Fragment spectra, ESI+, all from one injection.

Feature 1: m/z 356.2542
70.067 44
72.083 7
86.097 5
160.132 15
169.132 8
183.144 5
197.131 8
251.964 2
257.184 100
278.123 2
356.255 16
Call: Tentative composition C18H34N3O4+. This scan alone may not settle the call. Elutes at 873 s.

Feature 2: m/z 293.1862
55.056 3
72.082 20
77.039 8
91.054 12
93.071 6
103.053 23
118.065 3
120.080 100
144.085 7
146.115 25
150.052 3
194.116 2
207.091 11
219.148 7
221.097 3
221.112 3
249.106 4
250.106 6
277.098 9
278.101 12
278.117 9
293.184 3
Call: Tentatively CCOC(=O)C(Cc1ccccc1)NC(=O)C(N)C(C)C or a related isomer (C16H24N2O3, [M+H]+). Likely class: Carboxylic acids and derivatives. This scan alone may not settle the call. Estimated probability 0.69. Elutes at 868 s.
Chance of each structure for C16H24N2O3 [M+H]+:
CCOC(=O)C(Cc1ccccc1)NC(=O)C(N)C(C)C 0.69
not listed 0.31
Peak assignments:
293.184 C16H25N2O3+ (precursor)
219.148 C13H19N2O+ (loss of C3H6O2)
120.080 C8H10N+ (loss of C8H15NO3)
93.071 C7H9+
91.054 C7H7+
77.039 C6H5+

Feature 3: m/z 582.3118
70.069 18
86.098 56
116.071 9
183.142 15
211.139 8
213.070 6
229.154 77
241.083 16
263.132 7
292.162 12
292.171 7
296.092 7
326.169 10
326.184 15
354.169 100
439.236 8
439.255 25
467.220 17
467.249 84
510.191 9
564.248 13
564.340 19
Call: C27H44N5O9+; most likely C27H43N5O9 as [M+H]+. No structure assigned. Estimated probability 0.82. Elutes at 864 s.
Peak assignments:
467.249 C22H35N4O7+ (loss of C5H9NO2)
467.220 C26H31N2O6+ (loss of CH13N3O3)
439.255 C21H35N4O6+ (loss of C6H9NO3)
354.169 C16H24N3O6+
292.171 C20H22NO+
292.162 C10H22N5O5+
241.083 C10H13N2O5+
229.154 C11H21N2O3+
211.139 C6H19N4O4+
116.071 C5H10NO2+

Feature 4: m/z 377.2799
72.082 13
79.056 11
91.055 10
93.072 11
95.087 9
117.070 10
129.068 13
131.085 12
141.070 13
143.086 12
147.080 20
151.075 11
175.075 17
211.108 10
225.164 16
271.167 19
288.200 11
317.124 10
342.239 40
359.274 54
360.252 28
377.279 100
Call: Tentative composition C22H37N2O3+. Elutes at 875 s.

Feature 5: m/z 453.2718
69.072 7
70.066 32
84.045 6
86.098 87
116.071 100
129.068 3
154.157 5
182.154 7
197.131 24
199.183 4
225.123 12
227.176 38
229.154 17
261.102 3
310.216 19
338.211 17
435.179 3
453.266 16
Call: C22H37N4O6+; most likely C22H36N4O6 as [M+H]+. No structure assigned. Estimated probability 0.79. Elutes at 881 s.
Peak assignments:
453.266 C22H37N4O6+ (precursor)
310.216 C21H28NO+ (loss of CH9N3O5)
229.154 C11H21N2O3+
227.176 C12H23N2O2+
225.123 C11H17N2O3+
197.131 C15H17+
182.154 C11H20NO+
116.071 C5H10NO2+
84.045 C4H6NO+
70.066 C4H8N+

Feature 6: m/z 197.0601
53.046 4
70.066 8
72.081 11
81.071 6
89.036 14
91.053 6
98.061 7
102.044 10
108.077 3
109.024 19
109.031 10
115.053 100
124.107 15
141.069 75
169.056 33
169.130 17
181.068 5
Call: Tentative composition C13H9O2+. Estimated probability 0.89. Elutes at 872 s.
Chance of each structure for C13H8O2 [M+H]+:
Xanthone, O=c1c2ccccc2oc2ccccc12 0.44
O=c1c2ccccc2ccc2ccoc12 0.06
3-(1-hydroxynaphthalen-2-yl)prop-2-ynal, O=CC#Cc1ccc2ccccc2c1O 0.03
not listed 0.47
Peak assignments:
141.069 C11H9+ (loss of C2O2)
115.053 C9H7+ (loss of C4H2O2)

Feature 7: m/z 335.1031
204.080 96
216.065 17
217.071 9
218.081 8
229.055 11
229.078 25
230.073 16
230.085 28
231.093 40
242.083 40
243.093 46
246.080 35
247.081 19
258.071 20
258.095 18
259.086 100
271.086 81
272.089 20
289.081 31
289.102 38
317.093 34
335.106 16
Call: C19H15N2O4+; most likely C19H14N2O4 as [M+H]+. No structure assigned. Estimated probability 0.82. Elutes at 872 s.
Peak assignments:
335.106 C19H15N2O4+ (precursor)
317.093 C19H13N2O3+ (loss of H2O)
271.086 C18H11N2O+ (loss of CH2O2 + H2O)
259.086 C17H11N2O+ (loss of C2H4O3)
246.080 C16H10N2O+•
243.093 C17H11N2+ (loss of C2H4O4)
242.083 C14H12NO3+ (loss of C5H3NO)
231.093 C16H11N2+ (loss of C3H4O4)
230.085 C16H10N2+•
230.073 C17H10O+•
216.065 C12H10NO3+ (loss of C7H5NO)
204.080 C15H10N+ (loss of C4H5NO4)

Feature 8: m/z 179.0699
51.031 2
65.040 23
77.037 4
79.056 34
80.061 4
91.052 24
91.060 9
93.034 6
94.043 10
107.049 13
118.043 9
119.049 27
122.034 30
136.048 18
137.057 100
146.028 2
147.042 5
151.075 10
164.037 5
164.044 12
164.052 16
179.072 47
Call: The ion is C10H11O3+. This scan alone may not settle the call. Some main peaks are unassigned, so the spectrum may be mixed. Elutes at 865 s.

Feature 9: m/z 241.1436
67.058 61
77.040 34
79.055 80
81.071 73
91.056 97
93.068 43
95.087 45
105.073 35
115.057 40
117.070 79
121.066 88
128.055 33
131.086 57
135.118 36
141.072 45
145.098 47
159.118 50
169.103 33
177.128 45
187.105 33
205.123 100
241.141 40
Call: The ion is C13H21O4+. This ion alone may not settle the call. Elutes at 872 s.

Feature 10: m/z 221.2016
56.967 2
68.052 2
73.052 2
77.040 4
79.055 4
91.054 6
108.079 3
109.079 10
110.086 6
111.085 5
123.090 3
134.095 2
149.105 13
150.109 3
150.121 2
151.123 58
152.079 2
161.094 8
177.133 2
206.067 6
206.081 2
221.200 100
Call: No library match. Candidate ion formulas, none certain: C14H25N2+ 0.20. Small ions: 151.123 C9H15N2+, 79.055 C6H7+. Elutes at 874 s.

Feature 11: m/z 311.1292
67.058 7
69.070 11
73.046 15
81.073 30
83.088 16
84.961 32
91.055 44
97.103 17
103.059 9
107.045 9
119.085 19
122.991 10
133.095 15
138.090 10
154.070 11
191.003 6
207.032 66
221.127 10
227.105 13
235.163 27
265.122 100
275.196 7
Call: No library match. No confident formula. Small ions: 119.085 C9H11+, 91.055 C7H7+, 69.070 C5H9+. Possible markers: 91.055 (benzyl or tropylium). Elutes at 883 s.

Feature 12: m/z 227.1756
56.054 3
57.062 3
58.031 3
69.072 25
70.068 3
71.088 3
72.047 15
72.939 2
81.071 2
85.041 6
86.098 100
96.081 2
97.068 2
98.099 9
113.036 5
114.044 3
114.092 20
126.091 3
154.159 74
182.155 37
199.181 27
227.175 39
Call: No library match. No confident formula. Neutral losses: CO to 199.181, CH3NO to 182.155. Small ions: 154.159 C10H20N+. Elutes at 882 s.

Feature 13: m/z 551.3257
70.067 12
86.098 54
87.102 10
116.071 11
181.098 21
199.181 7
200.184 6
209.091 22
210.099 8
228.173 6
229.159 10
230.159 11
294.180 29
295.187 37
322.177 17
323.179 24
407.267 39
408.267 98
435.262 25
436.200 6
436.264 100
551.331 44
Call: C27H44N5O7+; most likely C27H43N5O7 as [M+H]+. No structure assigned. Likely class: Polypeptides. What was isolated is the M+1 isotope of that ion. Estimated probability 0.80. Elutes at 867 s.

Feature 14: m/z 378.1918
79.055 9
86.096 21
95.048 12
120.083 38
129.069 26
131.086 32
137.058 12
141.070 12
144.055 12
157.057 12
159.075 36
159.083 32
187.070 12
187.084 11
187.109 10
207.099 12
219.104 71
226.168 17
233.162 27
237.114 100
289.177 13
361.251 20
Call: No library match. No confident formula. Small ions: 141.070 C11H9+, 131.086 C10H11+, 86.096 C5H12N+, 79.055 C6H7+. Possible markers: 86.096 (leucine or isoleucine immonium). Elutes at 884 s.

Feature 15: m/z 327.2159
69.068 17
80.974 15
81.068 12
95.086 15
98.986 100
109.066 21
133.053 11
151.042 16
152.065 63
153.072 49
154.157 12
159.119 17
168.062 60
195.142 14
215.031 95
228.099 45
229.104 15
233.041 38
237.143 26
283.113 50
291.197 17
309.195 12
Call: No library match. No confident formula. Small ions: 95.086 C7H11+. Elutes at 883 s.

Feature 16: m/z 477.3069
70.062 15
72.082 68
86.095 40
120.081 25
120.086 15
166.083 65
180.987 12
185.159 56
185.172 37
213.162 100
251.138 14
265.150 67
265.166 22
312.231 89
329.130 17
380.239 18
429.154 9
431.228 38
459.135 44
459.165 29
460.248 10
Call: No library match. No confident formula. Small ions: 120.081 C8H10N+, 72.082 C4H10N+. Possible markers: 120.081 (phenylalanine immonium). Elutes at 867 s.

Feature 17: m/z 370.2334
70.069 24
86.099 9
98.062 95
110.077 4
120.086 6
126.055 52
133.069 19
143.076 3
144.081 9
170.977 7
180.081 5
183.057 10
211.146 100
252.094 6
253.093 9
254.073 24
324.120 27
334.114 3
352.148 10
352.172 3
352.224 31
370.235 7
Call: Tentative composition C18H32N3O5+. This scan alone may not settle the call. Elutes at 873 s.

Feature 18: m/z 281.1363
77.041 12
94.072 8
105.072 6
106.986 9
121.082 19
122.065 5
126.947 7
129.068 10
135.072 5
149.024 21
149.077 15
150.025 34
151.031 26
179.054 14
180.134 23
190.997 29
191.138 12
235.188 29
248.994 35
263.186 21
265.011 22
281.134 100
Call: The ion is C13H22NaO5+. This ion alone may not settle the call. Some main peaks are unassigned, so the spectrum may be mixed. Elutes at 872 s.

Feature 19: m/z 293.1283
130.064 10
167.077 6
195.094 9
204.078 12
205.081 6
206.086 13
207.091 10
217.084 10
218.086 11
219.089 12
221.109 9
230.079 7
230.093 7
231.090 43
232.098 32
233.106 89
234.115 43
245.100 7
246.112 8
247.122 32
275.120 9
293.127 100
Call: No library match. No confident formula. Neutral losses: CH2O2 to 247.122, C2H4O2 to 233.106. Elutes at 875 s.

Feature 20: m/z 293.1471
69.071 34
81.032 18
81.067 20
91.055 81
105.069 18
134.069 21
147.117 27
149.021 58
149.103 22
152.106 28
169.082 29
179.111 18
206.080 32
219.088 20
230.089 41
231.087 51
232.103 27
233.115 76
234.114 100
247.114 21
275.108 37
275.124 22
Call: C13H22N2NaO4+; most likely C13H22N2O4 as [M+Na]+. No structure assigned. This ion alone may not settle the call. Estimated probability 0.83. Elutes at 878 s.
Peak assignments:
234.114 C13H16NO3+ (loss of H6NNaO)
233.115 C12H18NaO3+ (loss of CH4N2O)
169.082 C7H14NaO3+ (loss of C6H8N2O)
152.106 C7H15NNaO+ (loss of C6H7NO3)
149.021 C6H6NaO3+ (loss of C7H16N2O)
147.117 C11H15+ (loss of C2H7N2NaO4)
105.069 C8H9+ (loss of C5H13N2NaO4)
91.055 C7H7+
81.032 C3H6NaO+
69.071 C5H9+

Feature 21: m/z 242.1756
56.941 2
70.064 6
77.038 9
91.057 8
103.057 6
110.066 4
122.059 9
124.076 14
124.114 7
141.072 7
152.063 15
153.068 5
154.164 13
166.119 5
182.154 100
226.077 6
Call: Tentative composition C13H24NO3+. Estimated probability 0.68. Elutes at 875 s.
Peak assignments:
182.154 C11H20NO+ (loss of C2H4O2)
124.076 C7H10NO+ (loss of C6H14O2)
77.038 C6H5+ (loss of C7H19NO3)

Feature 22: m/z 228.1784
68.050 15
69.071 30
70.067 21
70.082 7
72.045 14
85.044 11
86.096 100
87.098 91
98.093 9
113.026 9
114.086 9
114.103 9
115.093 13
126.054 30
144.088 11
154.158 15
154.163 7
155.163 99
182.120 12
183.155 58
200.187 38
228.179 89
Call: The ion is C12H23N2O2+. What was isolated is the M+1 isotope of that ion. Elutes at 883 s.

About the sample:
Source given for the study: vinegar
Instrument: Agilent 5977B,  TripleTOF5600
Material: commercial vinegar
Data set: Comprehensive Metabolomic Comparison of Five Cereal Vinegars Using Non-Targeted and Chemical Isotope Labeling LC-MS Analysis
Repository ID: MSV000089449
